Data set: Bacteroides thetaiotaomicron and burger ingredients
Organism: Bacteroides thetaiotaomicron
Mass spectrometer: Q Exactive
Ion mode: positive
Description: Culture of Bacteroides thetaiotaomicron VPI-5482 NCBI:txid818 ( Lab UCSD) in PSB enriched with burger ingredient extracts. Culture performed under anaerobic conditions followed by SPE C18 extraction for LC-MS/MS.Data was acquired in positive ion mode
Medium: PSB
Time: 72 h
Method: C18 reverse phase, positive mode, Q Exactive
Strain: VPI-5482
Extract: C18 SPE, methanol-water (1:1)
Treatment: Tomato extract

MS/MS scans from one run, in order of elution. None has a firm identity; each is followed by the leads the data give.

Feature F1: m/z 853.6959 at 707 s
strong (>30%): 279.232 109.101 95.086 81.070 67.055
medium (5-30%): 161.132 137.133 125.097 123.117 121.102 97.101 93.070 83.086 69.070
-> Small ions: 161.132 C12H17+, 137.133 C10H17+, 125.097 C8H13O+, 123.117 C9H15+, 121.102 C9H13+, 109.101 C8H13+, 97.101 C7H13+, 95.086 C7H11+, 93.070 C7H9+, 83.086 C6H11+, 81.070 C6H9+, 69.070 C5H9+, 67.055 C5H7+.

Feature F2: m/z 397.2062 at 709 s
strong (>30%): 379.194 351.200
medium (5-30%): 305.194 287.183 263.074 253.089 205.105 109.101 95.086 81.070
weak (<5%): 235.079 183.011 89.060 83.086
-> Neutral losses: CH2O2 to 351.200. Small ions: 109.101 C8H13+, 95.086 C7H11+, 81.070 C6H9+.

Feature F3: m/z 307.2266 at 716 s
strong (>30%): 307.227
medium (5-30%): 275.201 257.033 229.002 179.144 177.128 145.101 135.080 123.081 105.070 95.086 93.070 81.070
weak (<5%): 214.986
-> Tentative composition C19H31O3+. Estimated probability 0.70.
Peaks:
- m/z 81.070 C6H9+
- m/z 93.070 C7H9+
- m/z 95.086 C7H11+
- m/z 105.070 C8H9+
- m/z 123.081 C8H11O+
- m/z 135.080 C9H11O+
- m/z 145.101 C11H13+
- m/z 177.128 C12H17O+
- m/z 179.144 C12H19O+
- m/z 275.201 C18H27O2+ (CH4O lost)
- m/z 307.227 C19H31O3+ precursor

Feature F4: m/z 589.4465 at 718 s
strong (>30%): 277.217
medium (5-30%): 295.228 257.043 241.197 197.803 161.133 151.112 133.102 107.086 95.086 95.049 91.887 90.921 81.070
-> Tentative composition C36H61O6+. Estimated probability 0.66.
Peaks:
- m/z 81.070 C6H9+
- m/z 95.049 C6H7O+
- m/z 95.086 C7H11+
- m/z 107.086 C8H11+
- m/z 133.102 C10H13+
- m/z 151.112 C10H15O+
- m/z 161.133 C12H17+
- m/z 277.217 C18H29O2+
